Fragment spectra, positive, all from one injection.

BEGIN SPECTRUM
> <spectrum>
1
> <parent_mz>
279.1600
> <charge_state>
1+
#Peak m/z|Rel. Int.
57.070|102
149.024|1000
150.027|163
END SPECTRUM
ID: Tentatively Dibutyl phthalate, CCCCOC(=O)c1ccccc1C(=O)OCCCC or a related isomer (C16H22O4, [M+H]+). Class: Benzene and substituted derivatives. Eluted at 6.8 min. Energy setting: 30.
Structure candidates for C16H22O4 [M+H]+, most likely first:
- Dibutyl phthalate, CCCCOC(=O)c1ccccc1C(=O)OCCCC (0.67)
- Diisobutyl phthalate, CC(C)COC(=O)c1ccccc1C(=O)OCC(C)C (0.08)
- not listed (0.25)
Peak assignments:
- 57.070 = C4H9+
- 149.024 = C8H5O3+ (C8H18O lost)

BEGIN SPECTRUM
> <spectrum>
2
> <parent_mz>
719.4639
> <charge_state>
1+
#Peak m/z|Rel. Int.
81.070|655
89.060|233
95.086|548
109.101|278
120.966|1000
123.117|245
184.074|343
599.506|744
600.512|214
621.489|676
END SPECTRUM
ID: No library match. Formula: undetermined. Small ions: 123.117 C9H15+, 109.101 C8H13+, 95.086 C7H11+, 89.060 C4H9O2+, 81.070 C6H9+. Commonly read as 89.060 (polyethylene glycol unit), though other structures fit. Eluted at 6.8 min. Energy setting: 30.

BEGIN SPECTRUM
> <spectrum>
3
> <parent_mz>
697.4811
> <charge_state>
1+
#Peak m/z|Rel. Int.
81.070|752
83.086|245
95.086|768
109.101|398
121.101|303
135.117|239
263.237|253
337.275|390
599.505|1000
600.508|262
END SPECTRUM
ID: A weak lead: PA 36:4, C39H69O8P, [M+H]+. Eluted at 6.8 min. Energy setting: 30.
Peak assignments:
- 81.070 = C6H9+
- 83.086 = C6H11+
- 95.086 = C7H11+
- 109.101 = C8H13+
- 121.101 = C9H13+
- 135.117 = C10H15+
- 263.237 = C18H31O+
- 337.275 = C21H37O3+
- 599.505 = C39H67O4+ (H3PO4 lost)

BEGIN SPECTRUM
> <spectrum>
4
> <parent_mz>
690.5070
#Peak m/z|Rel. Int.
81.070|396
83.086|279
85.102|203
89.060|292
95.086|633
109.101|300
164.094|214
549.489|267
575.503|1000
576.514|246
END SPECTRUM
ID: Ion formula C37H73NO8P+; adduct and structure open. Class: Glycerophospholipids. Eluted at 6.8 min. Energy setting: 30.
Peak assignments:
- 81.070 = C6H9+
- 83.086 = C6H11+
- 85.102 = C6H13+
- 95.086 = C7H11+
- 109.101 = C8H13+
- 549.489 = C35H65O4+ (C2H8NO4P lost)
- 576.514 = C33H71NO4P+ (C4H2O4 lost)

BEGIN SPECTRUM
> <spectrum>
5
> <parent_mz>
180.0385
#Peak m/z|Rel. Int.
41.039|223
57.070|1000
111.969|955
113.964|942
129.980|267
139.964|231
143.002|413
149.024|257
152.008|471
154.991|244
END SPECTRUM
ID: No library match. Formula: undetermined. Precursor loses C2H4 to 152.008. Eluted at 6.8 min. Energy setting: 30.

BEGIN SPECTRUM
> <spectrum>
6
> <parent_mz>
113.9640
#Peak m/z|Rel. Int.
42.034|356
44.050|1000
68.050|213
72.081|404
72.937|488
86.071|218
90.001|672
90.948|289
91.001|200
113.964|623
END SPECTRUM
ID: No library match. Formula: undetermined. Eluted at 6.8 min. Energy setting: 30.

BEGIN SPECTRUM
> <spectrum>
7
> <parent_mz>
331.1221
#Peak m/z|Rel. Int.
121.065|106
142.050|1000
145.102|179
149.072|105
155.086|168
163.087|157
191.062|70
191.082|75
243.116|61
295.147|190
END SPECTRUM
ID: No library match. Formula: undetermined. Small ions: 155.086 C12H11+, 145.102 C11H13+, 142.050 C6H8NO3+, 121.065 C8H9O+. Eluted at 6.9 min. Energy setting: 30.

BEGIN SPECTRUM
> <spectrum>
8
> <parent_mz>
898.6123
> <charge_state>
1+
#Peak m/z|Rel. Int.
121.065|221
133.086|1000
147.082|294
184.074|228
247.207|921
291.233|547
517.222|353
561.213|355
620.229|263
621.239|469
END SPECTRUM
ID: Tentatively CCCCCCCCCc1ccc(OCCOCCOCCOCCOCCOCCOCCOCCOCCOCCOCCOCCOCCOCCOCCO)cc1 or a related isomer (C45H84O16, [M+NH4]+). Eluted at 6.9 min. Energy setting: 30.
Structure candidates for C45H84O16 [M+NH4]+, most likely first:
- CCCCCCCCCc1ccc(OCCOCCOCCOCCOCCOCCOCCOCCOCCOCCOCCOCCOCCOCCOCCO)cc1 (0.24)
- CCCCCC(C)(CC)c1ccc(OCCOCCOCCOCCOCCOCCOCCOCCOCCOCCOCCOCCOCCOCCOCCO)cc1 (0.04)
- not listed (0.72)
Peak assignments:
- 121.065 = C8H9O+
- 133.086 = C6H13O3+
- 147.082 = C10H11O+
- 184.074 = C9H12O4+•
- 247.207 = C17H27O+
- 291.233 = C19H31O2+

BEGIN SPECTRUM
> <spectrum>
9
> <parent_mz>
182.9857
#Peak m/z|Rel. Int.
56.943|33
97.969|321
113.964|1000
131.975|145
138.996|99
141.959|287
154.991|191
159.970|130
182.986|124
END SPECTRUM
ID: Reads as inorganic or metal-containing ion. Eluted at 6.9 min. Energy setting: 30.

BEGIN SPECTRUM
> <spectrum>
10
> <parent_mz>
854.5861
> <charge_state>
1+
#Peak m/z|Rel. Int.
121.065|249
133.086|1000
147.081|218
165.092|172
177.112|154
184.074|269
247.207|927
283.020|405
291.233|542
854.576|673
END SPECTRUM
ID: Tentatively CCCCCCCCCc1ccc(OCCOCCOCCOCCOCCOCCOCCOCCOCCOCCOCCOCCOCCOCCO)cc1 or a related isomer (C43H80O15, [M+NH4]+). Eluted at 6.9 min. Energy setting: 30.
Structure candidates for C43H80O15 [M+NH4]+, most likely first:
- CCCCCCCCCc1ccc(OCCOCCOCCOCCOCCOCCOCCOCCOCCOCCOCCOCCOCCOCCO)cc1 (0.22)
- CCC(C)CCC(CC)c1ccc(OCCOCCOCCOCCOCCOCCOCCOCCOCCOCCOCCOCCOCCOCCO)cc1 (0.04)
- CCCCCCC(C)(C)c1ccc(OCCOCCOCCOCCOCCOCCOCCOCCOCCOCCOCCOCCOCCOCCO)cc1 (0.03)
- not listed (0.71)
Peak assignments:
- 121.065 = C8H9O+
- 133.086 = C6H13O3+
- 147.081 = C10H11O+
- 165.092 = C10H13O2+
- 177.112 = C8H17O4+
- 184.074 = C9H12O4+•
- 247.207 = C17H27O+
- 291.233 = C19H31O2+

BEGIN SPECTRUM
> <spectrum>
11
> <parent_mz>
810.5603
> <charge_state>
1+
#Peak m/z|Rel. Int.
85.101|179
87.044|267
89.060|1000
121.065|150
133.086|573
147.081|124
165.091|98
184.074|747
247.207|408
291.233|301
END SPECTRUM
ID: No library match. Formula: undetermined. Small ions: 133.086 C6H13O3+, 121.065 C8H9O+, 89.060 C4H9O2+, 87.044 C4H7O2+, 85.101 C6H13+. Commonly read as 133.086 (polyethylene glycol unit), 89.060 (polyethylene glycol unit), though other structures fit. Eluted at 6.9 min. Energy setting: 30.

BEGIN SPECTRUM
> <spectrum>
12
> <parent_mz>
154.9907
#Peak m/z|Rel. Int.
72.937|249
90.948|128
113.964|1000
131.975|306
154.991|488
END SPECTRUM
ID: Reads as inorganic or metal-containing ion. Eluted at 6.9 min. Energy setting: 30.

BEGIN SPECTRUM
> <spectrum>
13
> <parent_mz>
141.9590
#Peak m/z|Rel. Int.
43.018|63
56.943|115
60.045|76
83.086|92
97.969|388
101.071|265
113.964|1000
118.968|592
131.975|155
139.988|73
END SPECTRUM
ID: Reads as inorganic or metal-containing ion. Eluted at 6.9 min. Energy setting: 30.

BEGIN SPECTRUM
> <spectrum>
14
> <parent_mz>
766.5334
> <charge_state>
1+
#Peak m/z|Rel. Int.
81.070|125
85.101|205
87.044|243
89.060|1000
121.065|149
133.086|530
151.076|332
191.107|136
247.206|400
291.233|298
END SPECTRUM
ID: Tentatively CCCCCCCCCc1ccc(OCCOCCOCCOCCOCCOCCOCCOCCOCCOCCOCCOCCO)cc1 or a related isomer (C39H72O13, [M+NH4]+). Eluted at 6.9 min. Energy setting: 30.
Structure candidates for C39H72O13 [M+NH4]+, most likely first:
- CCCCCCCCCc1ccc(OCCOCCOCCOCCOCCOCCOCCOCCOCCOCCOCCOCCO)cc1 (0.32)
- CCCCCCC(C)(C)c1ccc(OCCOCCOCCOCCOCCOCCOCCOCCOCCOCCOCCOCCO)cc1 (0.04)
- not listed (0.64)
Peak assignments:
- 81.070 = C6H9+
- 85.101 = C6H13+
- 87.044 = C4H7O2+
- 89.060 = C4H9O2+
- 121.065 = C8H9O+
- 133.086 = C6H13O3+
- 151.076 = C9H11O2+
- 191.107 = C12H15O2+
- 247.206 = C17H27O+
- 291.233 = C19H31O2+

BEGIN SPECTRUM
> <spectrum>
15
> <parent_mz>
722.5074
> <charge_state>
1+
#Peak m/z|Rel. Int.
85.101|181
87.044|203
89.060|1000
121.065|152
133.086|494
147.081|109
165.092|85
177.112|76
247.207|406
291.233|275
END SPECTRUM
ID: Tentatively CCCCCCCCCc1ccc(OCCOCCOCCOCCOCCOCCOCCOCCOCCOCCOCCO)cc1 or a related isomer (C37H68O12, [M+NH4]+). Class: Phenol ethers. Eluted at 6.9 min. Energy setting: 30.
Structure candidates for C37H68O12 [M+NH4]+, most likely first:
- CCCCCCCCCc1ccc(OCCOCCOCCOCCOCCOCCOCCOCCOCCOCCOCCO)cc1 (0.37)
- CCCCCCC(C)(C)c1ccc(OCCOCCOCCOCCOCCOCCOCCOCCOCCOCCOCCO)cc1 (0.11)
- CCC(C)CCC(CC)c1ccc(OCCOCCOCCOCCOCCOCCOCCOCCOCCOCCOCCO)cc1 (0.06)
- not listed (0.46)
Peak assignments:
- 85.101 = C6H13+
- 87.044 = C4H7O2+
- 89.060 = C4H9O2+
- 121.065 = C8H9O+
- 133.086 = C6H13O3+
- 147.081 = C10H11O+
- 165.092 = C10H13O2+
- 177.112 = C8H17O4+
- 247.207 = C17H27O+
- 291.233 = C19H31O2+

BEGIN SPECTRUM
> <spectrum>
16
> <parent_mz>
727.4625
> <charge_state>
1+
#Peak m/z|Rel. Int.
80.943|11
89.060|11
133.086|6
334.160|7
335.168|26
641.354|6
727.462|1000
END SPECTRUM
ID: Tentatively CCCCCCCCCc1ccc(OCCOCCOCCOCCOCCOCCOCCOCCOCCOCCOCCO)cc1 or a related isomer (C37H68O12, [M+Na]+). Class: Phenol ethers. Another ion of the same compound would help confirm this. Eluted at 6.9 min. Energy setting: 30.
Peak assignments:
- 89.060 = C4H9O2+
- 133.086 = C6H13O3+
- 335.168 = C13H28NaO8+
- 641.354 = C31H54NaO12+ (C6H14 lost)
- 727.462 = precursor

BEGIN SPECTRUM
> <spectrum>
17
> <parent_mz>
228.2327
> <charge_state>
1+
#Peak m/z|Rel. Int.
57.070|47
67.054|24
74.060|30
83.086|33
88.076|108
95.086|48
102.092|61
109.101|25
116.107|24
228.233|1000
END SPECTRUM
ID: [M+H]+ of C14H29NO; probably Tetradecanamide, CCCCCCCCCCCCCC(N)=O or a near isomer. Class: Fatty Acyls. Eluted at 6.9 min. Energy setting: 30.
Structure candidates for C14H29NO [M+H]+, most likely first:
- Tetradecanamide, CCCCCCCCCCCCCC(N)=O (0.90)
- not listed (0.10)
Peak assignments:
- 57.070 = C4H9+ (C10H21NO lost)
- 67.054 = C5H7+ (C9H23NO lost)
- 74.060 = C3H8NO+ (C11H22 lost)
- 83.086 = C6H11+ (C8H19NO lost)
- 88.076 = C4H10NO+ (C10H20 lost)
- 95.086 = C7H11+ (C7H19NO lost)
- 102.092 = C5H12NO+ (C9H18 lost)
- 109.101 = C8H13+ (C6H17NO lost)
- 116.107 = C6H14NO+ (C8H16 lost)
- 228.233 = precursor

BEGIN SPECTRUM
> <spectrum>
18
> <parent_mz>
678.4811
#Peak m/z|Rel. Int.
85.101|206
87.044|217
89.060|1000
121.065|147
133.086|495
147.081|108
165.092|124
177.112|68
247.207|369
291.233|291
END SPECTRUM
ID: Tentatively CCCCCCCCCc1ccc(OCCOCCOCCOCCOCCOCCOCCOCCOCCOCCO)cc1 or a related isomer (C35H64O11, [M+NH4]+). Eluted at 6.9 min. Energy setting: 30.
Structure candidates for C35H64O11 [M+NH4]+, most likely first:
- CCCCCCCCCc1ccc(OCCOCCOCCOCCOCCOCCOCCOCCOCCOCCO)cc1 (0.17)
- CCCCCCC(C)(C)c1ccc(OCCOCCOCCOCCOCCOCCOCCOCCOCCOCCO)cc1 (0.14)
- CC(C)CC(C)CC(C)c1ccc(OCCOCCOCCOCCOCCOCCOCCOCCOCCOCCO)cc1 (0.06)
- not listed (0.63)
Peak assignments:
- 85.101 = C6H13+
- 87.044 = C4H7O2+
- 89.060 = C4H9O2+
- 121.065 = C8H9O+
- 133.086 = C6H13O3+
- 147.081 = C10H11O+
- 165.092 = C10H13O2+
- 177.112 = C8H17O4+
- 247.207 = C17H27O+
- 291.233 = C19H31O2+

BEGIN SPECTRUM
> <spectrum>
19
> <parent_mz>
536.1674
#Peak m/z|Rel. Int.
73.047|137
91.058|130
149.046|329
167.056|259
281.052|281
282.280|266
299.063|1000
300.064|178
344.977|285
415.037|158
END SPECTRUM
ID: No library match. Formula: undetermined. The spectrum may be mixed. Eluted at 6.9 min. Energy setting: 30.

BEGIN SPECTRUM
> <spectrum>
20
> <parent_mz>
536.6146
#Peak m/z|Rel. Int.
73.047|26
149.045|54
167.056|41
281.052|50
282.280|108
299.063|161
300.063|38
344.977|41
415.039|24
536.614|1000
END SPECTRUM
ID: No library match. Formula: undetermined. Small ions: 149.045 C5H9O5+. The spectrum may be mixed. Eluted at 6.9 min. Energy setting: 30.

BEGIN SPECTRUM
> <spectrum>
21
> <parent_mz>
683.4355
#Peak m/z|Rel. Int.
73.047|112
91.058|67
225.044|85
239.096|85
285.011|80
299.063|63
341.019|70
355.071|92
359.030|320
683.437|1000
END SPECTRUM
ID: Ion formula C35H64NaO11+; adduct and structure open. Another ion of the same compound would help confirm this. The spectrum may be mixed. Eluted at 6.9 min. Energy setting: 30.

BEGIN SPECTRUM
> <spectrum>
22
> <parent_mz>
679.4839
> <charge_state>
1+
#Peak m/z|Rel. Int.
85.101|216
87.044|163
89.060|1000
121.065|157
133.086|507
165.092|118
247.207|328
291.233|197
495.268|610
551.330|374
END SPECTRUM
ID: Ion formula C35H68NO11+; adduct and structure open. The selected precursor is its M+1 isotope peak. Eluted at 6.9 min. Energy setting: 30.

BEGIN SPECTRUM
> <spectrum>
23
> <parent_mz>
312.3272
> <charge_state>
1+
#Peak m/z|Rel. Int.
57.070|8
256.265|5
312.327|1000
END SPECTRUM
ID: Ion formula C20H42NO+; adduct and structure open. A better scan would help confirm this. Eluted at 7.0 min. Energy setting: 30.
Structure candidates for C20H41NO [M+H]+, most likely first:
- Icosanamide, CCCCCCCCCCCCCCCCCCCC(N)=O (0.14)
- N-tetradecylhexanamide, CCCCCCCCCCCCCCNC(=O)CCCCC (0.07)
- not listed (0.79)
Peak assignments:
- 57.070 = C4H9+
- 256.265 = C16H34NO+ (C4H8 lost)
- 312.327 = precursor

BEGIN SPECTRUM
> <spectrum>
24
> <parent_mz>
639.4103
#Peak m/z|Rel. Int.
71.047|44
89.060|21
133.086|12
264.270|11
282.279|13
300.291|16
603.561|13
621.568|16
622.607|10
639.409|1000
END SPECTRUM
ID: Ion formula C33H60NaO10+; adduct and structure open. Another ion of the same compound would help confirm this. Eluted at 7.0 min. Energy setting: 30.

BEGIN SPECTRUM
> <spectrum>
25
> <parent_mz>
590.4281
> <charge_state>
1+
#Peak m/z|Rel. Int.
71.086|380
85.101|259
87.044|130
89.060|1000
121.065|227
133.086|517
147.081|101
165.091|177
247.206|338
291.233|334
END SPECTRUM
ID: Tentatively CCCCCCCCCc1ccc(OCCOCCOCCOCCOCCOCCOCCOCCO)cc1 or a related isomer (C31H56O9, [M+NH4]+). Class: Phenol ethers. Eluted at 7.0 min. Energy setting: 30.
Structure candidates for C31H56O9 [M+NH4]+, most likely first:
- CCCCCCCCCc1ccc(OCCOCCOCCOCCOCCOCCOCCOCCO)cc1 (0.42)
- CCCCCCC(C)(C)c1ccc(OCCOCCOCCOCCOCCOCCOCCOCCO)cc1 (0.07)
- CCC(C)CCC(CC)c1ccc(OCCOCCOCCOCCOCCOCCOCCOCCO)cc1 (0.03)
- not listed (0.48)
Peak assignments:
- 71.086 = C5H11+
- 85.101 = C6H13+
- 87.044 = C4H7O2+
- 121.065 = C8H9O+
- 147.081 = C10H11O+
- 165.091 = C10H13O2+
- 247.206 = C17H27O+
- 291.233 = C19H31O2+

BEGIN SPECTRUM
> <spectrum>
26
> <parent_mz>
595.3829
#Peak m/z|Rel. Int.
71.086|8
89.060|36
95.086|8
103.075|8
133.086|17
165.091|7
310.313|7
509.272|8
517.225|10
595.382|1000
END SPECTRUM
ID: Tentatively CCCCCCCCCc1ccc(OCCOCCOCCOCCOCCOCCOCCOCCO)cc1 or a related isomer (C31H56O9, [M+Na]+). Class: Phenol ethers. Another ion of the same compound would help confirm this. Eluted at 7.0 min. Energy setting: 30.
Peak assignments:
- 71.086 = C5H11+
- 95.086 = C7H11+
- 103.075 = C5H11O2+
- 165.091 = C10H13O2+
- 509.272 = C25H42NaO9+ (C6H14 lost)
- 595.382 = precursor

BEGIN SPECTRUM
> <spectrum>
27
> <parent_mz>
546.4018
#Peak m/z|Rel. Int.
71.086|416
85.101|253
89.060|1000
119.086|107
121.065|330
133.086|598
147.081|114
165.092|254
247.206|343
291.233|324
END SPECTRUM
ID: Tentatively CCCCCCCCCc1ccc(OCCOCCOCCOCCOCCOCCOCCO)cc1 or a related isomer (C29H52O8, [M+NH4]+). Class: Benzene and substituted derivatives. Eluted at 7.0 min. Energy setting: 30.
Structure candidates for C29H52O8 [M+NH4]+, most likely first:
- CCCCCCCCCc1ccc(OCCOCCOCCOCCOCCOCCOCCO)cc1 (0.21)
- CCCCCCC(C)(C)c1ccc(OCCOCCOCCOCCOCCOCCOCCO)cc1 (0.18)
- not listed (0.61)
Peak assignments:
- 71.086 = C5H11+
- 85.101 = C6H13+
- 119.086 = C9H11+
- 121.065 = C8H9O+
- 147.081 = C10H11O+
- 165.092 = C10H13O2+
- 247.206 = C17H27O+
- 291.233 = C19H31O2+

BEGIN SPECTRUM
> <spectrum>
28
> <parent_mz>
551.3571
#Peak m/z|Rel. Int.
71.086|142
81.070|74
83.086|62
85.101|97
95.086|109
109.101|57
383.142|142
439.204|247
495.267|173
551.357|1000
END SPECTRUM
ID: Ion formula C29H52NaO8+; adduct and structure open. Another ion of the same compound would help confirm this. The spectrum may be mixed. Eluted at 7.0 min. Energy setting: 30.

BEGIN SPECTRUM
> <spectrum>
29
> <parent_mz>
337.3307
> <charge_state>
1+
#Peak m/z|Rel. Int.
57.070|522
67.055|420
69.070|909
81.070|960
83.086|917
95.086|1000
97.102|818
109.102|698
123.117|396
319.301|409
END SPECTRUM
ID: Best ion formula, uncertain: C22H42NO+. The selected precursor is its M+1 isotope peak. Eluted at 7.0 min. Energy setting: 30.

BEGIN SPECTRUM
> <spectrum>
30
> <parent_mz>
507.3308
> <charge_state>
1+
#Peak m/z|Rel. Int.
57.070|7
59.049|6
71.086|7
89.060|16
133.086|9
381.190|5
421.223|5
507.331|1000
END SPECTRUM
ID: Tentatively CCCCCCCCCc1ccc(OCCOCCOCCOCCOCCOCCO)cc1 or a related isomer (C27H48O7, [M+Na]+). Class: Benzene and substituted derivatives. Another ion of the same compound would help confirm this. Eluted at 7.0 min. Energy setting: 30.
Peak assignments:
- 57.070 = C4H9+
- 59.049 = C3H7O+
- 71.086 = C5H11+
- 381.190 = C18H30NaO7+ (C9H18 lost)
- 507.331 = precursor

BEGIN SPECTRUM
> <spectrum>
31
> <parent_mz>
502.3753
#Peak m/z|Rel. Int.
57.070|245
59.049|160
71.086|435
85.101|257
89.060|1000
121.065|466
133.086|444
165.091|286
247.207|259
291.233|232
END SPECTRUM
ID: Tentatively CCCCCCCCCc1ccc(OCCOCCOCCOCCOCCOCCO)cc1 or a related isomer (C27H48O7, [M+NH4]+). Class: Benzene and substituted derivatives. Eluted at 7.0 min. Energy setting: 30.
Structure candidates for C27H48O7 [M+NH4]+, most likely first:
- CCCCCCC(C)(C)c1ccc(OCCOCCOCCOCCOCCOCCO)cc1 (0.21)
- CCCCCCCCCc1ccc(OCCOCCOCCOCCOCCOCCO)cc1 (0.14)
- not listed (0.65)
Peak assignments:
- 57.070 = C4H9+
- 59.049 = C3H7O+
- 71.086 = C5H11+
- 85.101 = C6H13+
- 121.065 = C8H9O+
- 165.091 = C10H13O2+
- 247.207 = C17H27O+

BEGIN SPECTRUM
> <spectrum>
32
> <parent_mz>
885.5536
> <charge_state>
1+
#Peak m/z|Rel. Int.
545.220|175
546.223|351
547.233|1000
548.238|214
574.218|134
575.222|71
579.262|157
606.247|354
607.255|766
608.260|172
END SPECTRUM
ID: Best ion formula, uncertain: C55H73N4O6+. Eluted at 7.0 min. Energy setting: 30.

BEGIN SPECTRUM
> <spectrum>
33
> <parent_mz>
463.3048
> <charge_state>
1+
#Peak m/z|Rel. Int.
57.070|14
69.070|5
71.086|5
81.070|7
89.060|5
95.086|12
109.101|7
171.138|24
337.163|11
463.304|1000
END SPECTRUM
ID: Tentatively CCCCCCCCCc1ccc(OCCOCCOCCOCCOCCO)cc1 or a related isomer (C25H44O6, [M+Na]+). Another ion of the same compound would help confirm this. Eluted at 7.0 min. Energy setting: 30.
Peak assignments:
- 57.070 = C4H9+
- 69.070 = C5H9+
- 71.086 = C5H11+
- 81.070 = C6H9+
- 95.086 = C7H11+
- 109.101 = C8H13+
- 171.138 = C10H19O2+
- 337.163 = C16H26NaO6+ (C9H18 lost)
- 463.304 = precursor

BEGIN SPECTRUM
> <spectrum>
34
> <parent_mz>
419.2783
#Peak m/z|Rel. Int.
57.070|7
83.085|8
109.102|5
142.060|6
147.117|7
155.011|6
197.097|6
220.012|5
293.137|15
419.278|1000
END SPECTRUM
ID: Likely formula C23H40O5 ([M+Na]+, ion C23H40NaO5+). Another ion of the same compound would help confirm this. Eluted at 7.0 min. Energy setting: 30.
Peak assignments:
- 57.070 = C4H9+
- 83.085 = C6H11+
- 109.102 = C8H13+
- 147.117 = C11H15+
- 197.097 = C14H13O+
- 293.137 = C14H22NaO5+ (C9H18 lost)
- 419.278 = precursor

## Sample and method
Acquired on: Thermo Orbitrap Exploris 120
Sample: group: thermophile; strain: isolate FR1; method: positive ion mode; treatment: thermophilic isolate inoculated, 55 C for 48 hours; material: sterilized milk culture; chromatography: Reversed phase; ACQUITY UPLC HSS T3 (150 x 2.1mm,1.8um)
Data set: Community structure and metabolite profiles of psychrophiles and thermophiles in bovine raw milk from arid inland areas
